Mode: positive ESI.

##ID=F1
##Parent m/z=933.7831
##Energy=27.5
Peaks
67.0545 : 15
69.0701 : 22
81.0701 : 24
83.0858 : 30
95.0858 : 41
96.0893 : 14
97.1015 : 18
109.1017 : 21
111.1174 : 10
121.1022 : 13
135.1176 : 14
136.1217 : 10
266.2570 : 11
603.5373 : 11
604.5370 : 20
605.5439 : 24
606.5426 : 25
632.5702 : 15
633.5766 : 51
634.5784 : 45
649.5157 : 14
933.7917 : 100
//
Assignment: Ion formula probably C59H106NaO6+. The spectrum may be mixed. RT = 1280 s

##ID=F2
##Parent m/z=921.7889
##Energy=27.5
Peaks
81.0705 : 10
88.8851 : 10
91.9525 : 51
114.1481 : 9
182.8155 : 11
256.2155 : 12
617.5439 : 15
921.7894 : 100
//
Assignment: Ion formula probably C60H105O6+. A better scan would help confirm this. RT = 1280 s

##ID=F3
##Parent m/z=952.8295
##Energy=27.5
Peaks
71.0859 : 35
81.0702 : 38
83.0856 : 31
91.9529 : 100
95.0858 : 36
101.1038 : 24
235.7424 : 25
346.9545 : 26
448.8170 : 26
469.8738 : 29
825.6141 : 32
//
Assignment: Fragment formulas: 95.0858 C7H11+, 83.0856 C6H11+, 81.0702 C6H9+, 71.0859 C5H11+. Ion formula probably C61H110NO6+. Much of the strong signal is not assigned to this ion. RT = 1281 s

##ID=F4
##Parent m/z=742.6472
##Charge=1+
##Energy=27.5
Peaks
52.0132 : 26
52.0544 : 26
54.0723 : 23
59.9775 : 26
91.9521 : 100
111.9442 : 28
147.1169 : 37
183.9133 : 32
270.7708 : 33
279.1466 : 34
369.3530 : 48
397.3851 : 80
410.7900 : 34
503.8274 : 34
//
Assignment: Ion formula C51H84NO2+; adduct and structure open. A better scan would help confirm this. Much of the strong signal is not assigned to this ion. RT = 1281 s

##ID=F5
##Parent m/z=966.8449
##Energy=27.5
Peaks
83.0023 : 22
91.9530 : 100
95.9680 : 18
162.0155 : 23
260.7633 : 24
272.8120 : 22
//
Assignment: Ion formula probably C62H112NO6+. A better scan would help confirm this. Much of the strong signal is not assigned to this ion. RT = 1281 s

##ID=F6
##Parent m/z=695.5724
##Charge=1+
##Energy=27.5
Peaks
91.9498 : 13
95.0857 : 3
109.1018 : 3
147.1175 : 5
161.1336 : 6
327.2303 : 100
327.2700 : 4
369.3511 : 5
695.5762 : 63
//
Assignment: Peaks explained: 327.2303 C20H32NaO2+, 161.1336 C12H17+, 147.1175 C11H15+. Tentatively the lipid CE 20:4 (C47H76O2, [M+Na]+). Estimated probability 0.60. RT = 1283 s

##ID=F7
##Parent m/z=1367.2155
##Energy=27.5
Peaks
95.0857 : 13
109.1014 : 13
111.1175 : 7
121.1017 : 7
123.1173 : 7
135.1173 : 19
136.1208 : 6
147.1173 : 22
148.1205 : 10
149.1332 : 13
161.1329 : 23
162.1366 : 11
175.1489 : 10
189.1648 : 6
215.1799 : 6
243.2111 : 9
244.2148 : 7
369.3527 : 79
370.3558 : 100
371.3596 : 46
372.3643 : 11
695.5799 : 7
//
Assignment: Fragments with one fitting formula: 161.1329 C12H17+, 147.1173 C11H15+, 135.1173 C10H15+, 109.1014 C8H13+, 95.0857 C7H11+. RT = 1283 s

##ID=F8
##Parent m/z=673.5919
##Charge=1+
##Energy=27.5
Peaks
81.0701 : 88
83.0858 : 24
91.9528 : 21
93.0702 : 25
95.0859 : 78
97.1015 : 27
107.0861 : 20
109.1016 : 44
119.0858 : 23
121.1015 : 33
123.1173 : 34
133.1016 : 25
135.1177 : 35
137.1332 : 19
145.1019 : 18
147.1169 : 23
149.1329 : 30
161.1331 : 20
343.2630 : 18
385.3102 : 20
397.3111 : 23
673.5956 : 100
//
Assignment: Assigned ions: 135.1177 C10H15+, 123.1173 C9H15+, 121.1015 C9H13+, 109.1016 C8H13+, 95.0859 C7H11+, 81.0701 C6H9+. Likely the lipid CE 20:4 (C47H76O2, [M+H]+). Estimated probability 0.81. RT = 1283 s

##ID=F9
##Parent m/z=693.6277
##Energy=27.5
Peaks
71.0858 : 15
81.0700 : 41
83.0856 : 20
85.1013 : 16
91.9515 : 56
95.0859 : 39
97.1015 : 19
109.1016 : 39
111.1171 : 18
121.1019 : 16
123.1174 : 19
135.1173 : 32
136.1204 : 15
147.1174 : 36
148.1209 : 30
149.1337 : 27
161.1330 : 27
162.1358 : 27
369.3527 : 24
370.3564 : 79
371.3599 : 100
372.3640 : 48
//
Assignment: Fragments with one fitting formula: 147.1174 C11H15+, 135.1173 C10H15+, 109.1016 C8H13+, 95.0859 C7H11+, 81.0700 C6H9+. RT = 1283 s

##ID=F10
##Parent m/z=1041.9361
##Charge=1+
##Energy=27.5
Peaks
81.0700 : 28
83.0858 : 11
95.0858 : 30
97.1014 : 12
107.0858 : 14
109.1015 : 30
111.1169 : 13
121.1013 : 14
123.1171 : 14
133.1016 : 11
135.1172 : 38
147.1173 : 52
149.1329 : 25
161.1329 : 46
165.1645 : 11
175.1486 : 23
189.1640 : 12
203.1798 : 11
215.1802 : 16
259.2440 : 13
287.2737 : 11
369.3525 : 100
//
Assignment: Fragments with one fitting formula: 161.1329 C12H17+, 147.1173 C11H15+, 135.1172 C10H15+, 109.1015 C8H13+, 95.0858 C7H11+. RT = 1283 s

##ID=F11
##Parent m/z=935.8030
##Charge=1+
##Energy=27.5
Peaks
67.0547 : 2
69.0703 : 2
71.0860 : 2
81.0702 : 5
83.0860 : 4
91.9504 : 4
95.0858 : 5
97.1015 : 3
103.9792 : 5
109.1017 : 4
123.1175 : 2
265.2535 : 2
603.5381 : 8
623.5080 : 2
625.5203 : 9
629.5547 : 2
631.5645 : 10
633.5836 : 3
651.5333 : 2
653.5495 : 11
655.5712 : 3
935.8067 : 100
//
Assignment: Main product ions: 653.5495 C43H73O4+, 631.5645 C41H75O4+, 625.5203 C41H69O4+. Ion formula probably C61H107O6+. RT = 1283 s

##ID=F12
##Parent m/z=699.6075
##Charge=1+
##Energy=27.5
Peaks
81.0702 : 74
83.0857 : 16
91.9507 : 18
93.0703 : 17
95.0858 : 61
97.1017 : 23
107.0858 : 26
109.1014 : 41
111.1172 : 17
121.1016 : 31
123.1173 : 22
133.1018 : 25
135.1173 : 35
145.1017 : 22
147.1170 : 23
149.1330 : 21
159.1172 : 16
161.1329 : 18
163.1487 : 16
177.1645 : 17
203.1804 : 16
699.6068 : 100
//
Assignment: Ion formula probably C49H79O2+. This ion alone may not settle the call. Estimated probability 0.83. RT = 1284 s

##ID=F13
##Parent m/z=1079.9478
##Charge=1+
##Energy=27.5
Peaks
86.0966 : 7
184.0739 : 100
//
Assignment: Fragments: 184.0739 C5H15NO4P+, 86.0966 C5H12N+. Ion formula probably C65H128N2O7P+. Estimated probability 0.71. RT = 1285 s

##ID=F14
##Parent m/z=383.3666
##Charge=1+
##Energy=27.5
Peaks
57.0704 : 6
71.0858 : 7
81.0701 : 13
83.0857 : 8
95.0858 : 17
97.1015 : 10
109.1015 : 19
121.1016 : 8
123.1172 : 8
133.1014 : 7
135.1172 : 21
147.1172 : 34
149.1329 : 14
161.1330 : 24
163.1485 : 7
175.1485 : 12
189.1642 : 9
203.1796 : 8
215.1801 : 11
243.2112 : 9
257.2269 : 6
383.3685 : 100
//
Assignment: Fragments: 161.1330 C12H17+, 147.1172 C11H15+. Ion formula C28H47+; adduct and structure open. Likely class: Steroids and steroid derivatives. Estimated probability 1.00. RT = 1285 s.
Candidates, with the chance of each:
  Campesterol, CC(C)C(C)CCC(C)C1CCC2C3CC=C4CC(O)CCC4(C)C3CCC12C as [M+H-H2O]+ (0.30)
  6alpha-hydroxycampestanol, CC(C)C(C)CCC(C)C1CCC2C3CC(O)C4CC(O)CCC4(C)C3CCC12C as [M+H-2H2O]+ (0.04)
  other (0.66)

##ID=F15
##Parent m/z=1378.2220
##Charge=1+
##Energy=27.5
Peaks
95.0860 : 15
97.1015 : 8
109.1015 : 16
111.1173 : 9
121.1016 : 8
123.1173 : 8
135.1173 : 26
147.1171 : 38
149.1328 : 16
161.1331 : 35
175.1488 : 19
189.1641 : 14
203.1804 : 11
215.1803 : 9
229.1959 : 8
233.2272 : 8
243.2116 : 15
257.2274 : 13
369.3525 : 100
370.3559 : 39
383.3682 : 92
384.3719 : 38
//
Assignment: Fragments with one fitting formula: 161.1331 C12H17+, 149.1328 C11H17+, 147.1171 C11H15+, 135.1173 C10H15+, 109.1015 C8H13+. RT = 1286 s

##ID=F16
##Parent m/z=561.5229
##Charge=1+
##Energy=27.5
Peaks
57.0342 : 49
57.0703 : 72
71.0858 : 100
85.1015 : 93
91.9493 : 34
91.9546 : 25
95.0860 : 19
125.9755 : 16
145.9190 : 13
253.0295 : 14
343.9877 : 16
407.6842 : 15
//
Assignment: Ion formula probably C37H69O3+. This ion alone may not settle the call. Estimated probability 0.59. RT = 1286 s

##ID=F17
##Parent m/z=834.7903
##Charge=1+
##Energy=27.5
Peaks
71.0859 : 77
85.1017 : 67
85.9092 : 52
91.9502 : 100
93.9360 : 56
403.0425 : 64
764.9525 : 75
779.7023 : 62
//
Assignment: Ion formula probably C53H104NO5+. A better scan would help confirm this. Much of the strong signal is not assigned to this ion. RT = 1288 s

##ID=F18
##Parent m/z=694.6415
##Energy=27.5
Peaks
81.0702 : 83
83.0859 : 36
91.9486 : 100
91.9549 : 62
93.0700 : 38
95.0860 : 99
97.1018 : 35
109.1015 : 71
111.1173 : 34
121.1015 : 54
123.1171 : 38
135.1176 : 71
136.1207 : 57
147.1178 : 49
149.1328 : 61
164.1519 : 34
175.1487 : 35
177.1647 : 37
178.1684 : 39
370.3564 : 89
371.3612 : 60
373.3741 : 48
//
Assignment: Ion formula probably C47H82NO2+. The selected precursor is its M+2 isotope peak. Estimated probability 0.61. RT = 1288 s

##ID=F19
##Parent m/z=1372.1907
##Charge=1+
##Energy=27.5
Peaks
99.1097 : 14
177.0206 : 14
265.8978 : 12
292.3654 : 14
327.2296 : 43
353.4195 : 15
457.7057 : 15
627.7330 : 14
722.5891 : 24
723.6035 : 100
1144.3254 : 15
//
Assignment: Ion formula probably C94H156NaO4+. This ion alone may not settle the call. Much of the strong signal is not assigned to this ion. RT = 1288 s

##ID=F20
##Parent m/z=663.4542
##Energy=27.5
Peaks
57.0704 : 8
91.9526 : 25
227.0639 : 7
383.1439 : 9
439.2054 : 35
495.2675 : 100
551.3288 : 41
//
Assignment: Fragment formulas: 551.3288 C34H48O4P+, 495.2675 C30H40O4P+, 439.2054 C26H32O4P+. Likely Tris(2,4-di-tert-butylphenyl)phosphate, CC(C)(C)c1ccc(OP(=O)(Oc2ccc(C(C)(C)C)cc2C(C)(C)C)Oc2ccc(C(C)(C)C)cc2C(C)(C)C)c(C(C)(C)C)c1 or a close isomer (C42H63O4P, [M+H]+). Estimated probability 0.72. RT = 1289 s.
Candidates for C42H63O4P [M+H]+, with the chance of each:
  Tris(2,4-di-tert-butylphenyl)phosphate, CC(C)(C)c1ccc(OP(=O)(Oc2ccc(C(C)(C)C)cc2C(C)(C)C)Oc2ccc(C(C)(C)C)cc2C(C)(C)C)c(C(C)(C)C)c1 (0.47)
  tris(3,5-ditert-butylphenyl) phosphate, CC(C)(C)c1cc(OP(=O)(Oc2cc(C(C)(C)C)cc(C(C)(C)C)c2)Oc2cc(C(C)(C)C)cc(C(C)(C)C)c2)cc(C(C)(C)C)c1 (0.04)
  other (0.49)

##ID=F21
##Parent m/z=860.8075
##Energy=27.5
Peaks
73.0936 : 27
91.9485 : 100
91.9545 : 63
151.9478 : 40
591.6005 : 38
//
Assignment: Ion formula probably C55H106NO5+. A better scan would help confirm this. Much of the strong signal is not assigned to this ion. RT = 1289 s

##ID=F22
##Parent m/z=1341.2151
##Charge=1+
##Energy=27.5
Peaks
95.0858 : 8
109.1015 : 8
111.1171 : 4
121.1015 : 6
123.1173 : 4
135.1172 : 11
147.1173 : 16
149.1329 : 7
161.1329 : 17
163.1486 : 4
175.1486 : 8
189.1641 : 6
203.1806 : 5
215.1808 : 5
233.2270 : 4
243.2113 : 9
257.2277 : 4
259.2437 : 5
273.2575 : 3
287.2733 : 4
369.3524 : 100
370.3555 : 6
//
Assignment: Fragments with one fitting formula: 161.1329 C12H17+, 147.1173 C11H15+, 135.1172 C10H15+, 109.1015 C8H13+, 95.0858 C7H11+. RT = 1291 s

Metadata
Source: Mus musculus
Instrument: Thermo Q Exactive Orbitrap
Treatment: dimethyl fumarate
Material: blood plasma
Medium: high-fat diet
This injection: diet: HFD; sample source: Plasma
Data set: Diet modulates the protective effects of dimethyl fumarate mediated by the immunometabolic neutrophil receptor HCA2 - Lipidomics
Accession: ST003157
